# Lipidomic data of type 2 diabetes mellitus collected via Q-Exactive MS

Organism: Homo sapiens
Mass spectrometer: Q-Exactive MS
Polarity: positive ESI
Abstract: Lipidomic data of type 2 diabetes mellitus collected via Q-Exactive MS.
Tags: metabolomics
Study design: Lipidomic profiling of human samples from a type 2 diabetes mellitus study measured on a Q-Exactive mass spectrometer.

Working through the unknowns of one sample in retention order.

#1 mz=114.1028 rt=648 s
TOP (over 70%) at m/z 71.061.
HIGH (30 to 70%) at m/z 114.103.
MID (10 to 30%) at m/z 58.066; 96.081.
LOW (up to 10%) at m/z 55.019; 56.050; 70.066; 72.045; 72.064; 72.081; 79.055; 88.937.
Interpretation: Likely formula C5H11N3 ([M+H]+, ion C5H12N3+).
Annotated peaks: m/z 114.103 precursor | m/z 71.061 C3H7N2+ (C2H5N lost) | m/z 70.066 C4H8N+ (CH4N2 lost) | m/z 58.066 C3H8N+ (C2H4N2 lost) | m/z 56.050 C3H6N+ (C2H6N2 lost)

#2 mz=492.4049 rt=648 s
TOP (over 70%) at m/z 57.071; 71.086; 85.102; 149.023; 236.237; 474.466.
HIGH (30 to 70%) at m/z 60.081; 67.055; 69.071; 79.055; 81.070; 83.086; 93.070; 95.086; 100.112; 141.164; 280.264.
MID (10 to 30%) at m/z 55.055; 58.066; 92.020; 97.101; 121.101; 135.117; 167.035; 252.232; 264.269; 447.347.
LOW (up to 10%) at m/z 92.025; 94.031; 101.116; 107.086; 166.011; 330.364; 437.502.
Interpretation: Ion formula probably C30H54NO4+.
Annotated peaks: m/z 447.347 C28H47O4+ (C2H7N lost) | m/z 280.264 C18H34NO+ | m/z 264.269 C18H34N+ | m/z 236.237 C16H30N+ | m/z 167.035 C8H7O4+ | m/z 149.023 C8H5O3+ | m/z 141.164 C10H21+ | m/z 135.117 C10H15+ | m/z 121.101 C9H13+ | m/z 107.086 C8H11+ | m/z 100.112 C6H14N+ | m/z 97.101 C7H13+ | m/z 95.086 C7H11+ | m/z 93.070 C7H9+ | m/z 85.102 C6H13+ | m/z 83.086 C6H11+ | m/z 81.070 C6H9+ | m/z 79.055 C6H7+ | m/z 71.086 C5H11+ | m/z 69.071 C5H9+ | m/z 67.055 C5H7+ | m/z 60.081 C3H10N+ | m/z 58.066 C3H8N+ | m/z 57.071 C4H9+ | m/z 55.055 C4H7+

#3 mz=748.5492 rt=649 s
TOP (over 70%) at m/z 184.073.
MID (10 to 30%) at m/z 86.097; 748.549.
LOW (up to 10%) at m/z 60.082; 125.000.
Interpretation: Probably PC 32:1;O, C40H78NO9P, as [M+H]+.
Annotated peaks: m/z 748.549 precursor | m/z 184.073 C5H15NO4P+ | m/z 125.000 C2H6O4P+ | m/z 86.097 C5H12N+
